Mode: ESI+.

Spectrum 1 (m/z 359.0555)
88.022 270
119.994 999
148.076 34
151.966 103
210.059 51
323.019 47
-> Formula candidates: C13H15N2O8S+ (92% of fragment height). Elutes at 20.7 min.

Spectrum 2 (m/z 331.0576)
71.050 34
88.022 260 C3H6NS+
98.985 93
108.045 34
119.994 96 C3H6NS2+
120.081 21
121.089 143
136.022 45 C7H6NS+
148.076 96 C9H10NO+
151.966 135
164.071 117 C9H10NO2+
165.049 23
165.079 999
166.087 369
195.035 20
197.051 51
210.059 215 C10H12NO2S+
211.065 22
254.088 33
262.003 47 C12H8NO2S2+
287.068 57 C15H15N2S2+
313.046 58 C16H13N2OS2+
316.088 273
317.091 30
331.058 160 C16H15N2O2S2+ precursor
-> Tentative composition C16H15N2O2S2+. Elutes at 23.7 min.

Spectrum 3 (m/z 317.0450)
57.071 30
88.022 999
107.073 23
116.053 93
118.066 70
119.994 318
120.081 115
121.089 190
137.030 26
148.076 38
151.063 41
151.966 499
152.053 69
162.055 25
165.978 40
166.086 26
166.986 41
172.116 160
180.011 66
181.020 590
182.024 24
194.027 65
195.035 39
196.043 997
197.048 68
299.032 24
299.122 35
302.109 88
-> Formula candidates: C11H13N2O7S+ (91% of fragment height). Elutes at 23.9 min.

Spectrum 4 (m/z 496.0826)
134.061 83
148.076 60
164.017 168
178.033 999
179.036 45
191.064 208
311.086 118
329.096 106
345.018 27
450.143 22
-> Formula candidates: C28H18NO6S+ (94% of fragment height). Elutes at 24.0 min.

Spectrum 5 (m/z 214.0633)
57.071 7
134.060 16 C8H8NO+
141.001 10
148.076 35 C9H10NO+
184.053 152 C9H11ClNO+
186.033 10
198.079 25
199.040 278
200.044 11
214.063 999 C10H13ClNO2+ precursor
-> Tentative composition C10H13ClNO2+. Elutes at 24.0 min.
Candidates for C10H12ClNO2 [M+H]+, with the chance of each: CN(C)c1ccc(C(=O)OCCl)cc1 (in silico) (0.11) | other (0.89)

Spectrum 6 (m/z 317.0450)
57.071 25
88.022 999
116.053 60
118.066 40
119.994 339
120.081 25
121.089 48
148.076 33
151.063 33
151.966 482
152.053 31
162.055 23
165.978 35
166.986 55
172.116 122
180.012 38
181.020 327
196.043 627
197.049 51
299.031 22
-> Formula candidates: C11H13N2O7S+ (93% of fragment height). Elutes at 24.3 min.

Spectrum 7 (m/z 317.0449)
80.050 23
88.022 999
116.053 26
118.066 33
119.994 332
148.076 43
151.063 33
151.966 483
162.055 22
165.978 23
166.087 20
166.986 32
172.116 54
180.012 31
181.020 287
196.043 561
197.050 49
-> Formula candidates: C11H13N2O7S+ (94% of fragment height). Elutes at 24.8 min.

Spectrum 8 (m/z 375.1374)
118.066 121 C8H8N+
137.030 52
138.038 49 C7H8NS+
148.076 108 C9H10NO+
150.092 45 C9H12NO+
152.053 31
162.055 49 C9H8NO2+
164.017 41 C8H6NOS+
164.071 67 C9H10NO2+
165.078 29
166.086 41 C9H12NO2+
178.032 30
180.012 120 C8H6NO2S+
181.020 771
182.027 103
193.110 34
195.035 51
196.043 999 C9H10NO2S+
197.047 47
209.051 113
210.059 285 C10H12NO2S+
224.074 128
293.187 29
302.187 49
311.085 29
329.096 175 C17H17N2O3S+
357.127 49 C19H21N2O3S+
375.139 28 C19H23N2O4S+ precursor
-> C19H23N2O4S+; most likely C19H22N2O4S as [M+H]+. No structure assigned. Elutes at 24.9 min.

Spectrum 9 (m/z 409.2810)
57.071 349 C4H9+
148.076 53 C9H10NO+
207.113 108 C11H15N2O2+
224.140 54 C11H18N3O2+
308.197 999 C16H26N3O3+
309.201 83
374.245 562 C21H32N3O3+
375.249 70
392.255 220 C21H34N3O4+
393.257 36
-> Tentative composition C21H37N4O4+. Elutes at 26.4 min.

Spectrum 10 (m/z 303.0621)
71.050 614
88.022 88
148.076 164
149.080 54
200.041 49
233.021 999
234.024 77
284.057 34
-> Formula candidates: C9H16N2NaO6S+ (84% of fragment height). Elutes at 26.5 min.

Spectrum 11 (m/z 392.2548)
57.071 746 C4H9+
58.074 29
148.076 42 C9H10NO+
207.113 263 C11H15N2O2+
224.140 155 C11H18N3O2+
272.108 24
290.186 53 C16H24N3O2+
291.170 21
307.185 50 C20H23N2O+
308.198 999 C16H26N3O3+
309.201 62
374.245 487 C21H32N3O3+
375.248 41
392.254 34 C21H34N3O4+ precursor
-> C21H34N3O4+; most likely C21H33N3O4 as [M+H]+. No structure assigned. Elutes at 26.8 min.
Candidates for C21H33N3O4 [M+H]+, with the chance of each: CC(C)(C)C(=O)Nc1cc(NC(=O)C(C)(C)C)c(O)c(NC(=O)C(C)(C)C)c1 (in silico) (0.19) | other (0.81)

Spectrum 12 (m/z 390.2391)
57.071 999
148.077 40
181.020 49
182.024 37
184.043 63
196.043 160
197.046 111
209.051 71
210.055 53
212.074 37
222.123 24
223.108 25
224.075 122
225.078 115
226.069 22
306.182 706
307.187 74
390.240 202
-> Small ions: 57.071 C4H9+. Formula candidates: C19H37NO5P+ (89% of fragment height). Elutes at 26.8 min.

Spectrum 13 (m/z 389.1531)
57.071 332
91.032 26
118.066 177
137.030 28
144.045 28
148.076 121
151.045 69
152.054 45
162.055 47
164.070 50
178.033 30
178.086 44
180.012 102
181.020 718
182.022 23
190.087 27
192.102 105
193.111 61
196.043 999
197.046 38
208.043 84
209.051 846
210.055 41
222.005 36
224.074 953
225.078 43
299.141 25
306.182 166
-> Formula candidates: C20H25N2O4S+ (93% of fragment height). Top candidate: [M+H]+ of C20H24N2O4S. Assuming C20H25N2O4S+: fragments: 208.043 C10H10NO2S+, 196.043 C9H10NO2S+, 192.102 C11H14NO2+, 180.012 C8H6NO2S+, 178.086 C10H12NO2+, 164.070 C9H10NO2+, 162.055 C9H8NO2+, 152.054 C8H10NS+, 148.076 C9H10NO+, 118.066 C8H8N+, 57.071 C4H9+. Elutes at 27.1 min.

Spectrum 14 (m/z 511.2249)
57.071 25
71.050 68 C4H7O+
83.050 179 C5H7O+
88.022 56
91.055 90 C7H7+
101.060 76 C5H9O2+
119.086 999 C9H11+
119.994 29
120.089 38
175.016 74 C6H8O4P+
181.027 24
215.047 260 C9H12O4P+
275.068 78 C11H16O6P+
289.180 29
293.094 37
315.100 59 C14H20O6P+
333.126 77 C18H22O4P+
393.148 250
393.197 30
394.150 21
433.178 84 C23H30O6P+
-> Tentative composition C29H36O6P+. Elutes at 28.8 min.
Candidates for C29H35O6P [M+H]+, with the chance of each: CC(C)(c1ccccc1)c1ccc(OP2(=O)OCC(CO)(CO)CO2)c(C(C)(C)c2ccccc2)c1 (in silico) (0.10) | other (0.90)

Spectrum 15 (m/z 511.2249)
57.071 32
71.050 71 C4H7O+
83.050 198 C5H7O+
88.022 75
91.055 83 C7H7+
101.060 81 C5H9O2+
119.086 999 C9H11+
119.994 31
120.089 47
175.016 76 C6H8O4P+
181.026 30
215.047 269 C9H12O4P+
275.069 71 C11H16O6P+
289.180 34
293.094 34
315.100 57 C14H20O6P+
322.159 21
333.126 91 C18H22O4P+
388.206 20
393.148 233
393.196 30
394.153 22
433.179 86 C23H30O6P+
-> Tentative composition C29H36O6P+. Elutes at 29.3 min.
Candidates for C29H35O6P [M+H]+, with the chance of each: CC(C)(c1ccccc1)c1ccc(OP2(=O)OCC(CO)(CO)CO2)c(C(C)(C)c2ccccc2)c1 (in silico) (0.10) | other (0.90)

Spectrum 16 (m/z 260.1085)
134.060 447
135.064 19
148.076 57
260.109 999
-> Formula candidates: C18H14NO+ (81% of fragment height). Elutes at 29.4 min.

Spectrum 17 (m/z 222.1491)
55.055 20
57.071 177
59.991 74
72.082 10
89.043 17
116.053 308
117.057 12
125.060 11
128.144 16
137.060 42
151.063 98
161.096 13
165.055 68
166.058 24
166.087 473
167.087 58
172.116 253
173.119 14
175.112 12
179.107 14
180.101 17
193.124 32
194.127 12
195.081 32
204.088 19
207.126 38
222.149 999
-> Tentative composition C13H20NO2+. Elutes at 29.6 min.

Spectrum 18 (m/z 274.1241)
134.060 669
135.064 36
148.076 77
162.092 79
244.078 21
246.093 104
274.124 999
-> Losses from the precursor: C2H4 to 246.093. Formula candidates: C16H17FNO2+ (81% of fragment height); C19H16NO+ (81% of fragment height). Elutes at 30.1 min.

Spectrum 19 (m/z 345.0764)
88.022 999 C3H6NS+
118.066 59 C8H8N+
119.994 189 C3H6NS2+
148.076 98 C9H10NO+
149.080 59
151.046 40
151.966 606
193.110 35
196.043 66 C9H10NO2S+
208.043 66 C10H10NO2S+
209.051 585 C8H17S3+
210.055 35
224.074 899 C11H14NO2S+
225.080 100
314.159 66
-> Tentative composition C14H21N2O2S3+. Elutes at 30.3 min.

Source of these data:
Source given for the study: environmental samples
Method: hydroxyl derivatization
Title: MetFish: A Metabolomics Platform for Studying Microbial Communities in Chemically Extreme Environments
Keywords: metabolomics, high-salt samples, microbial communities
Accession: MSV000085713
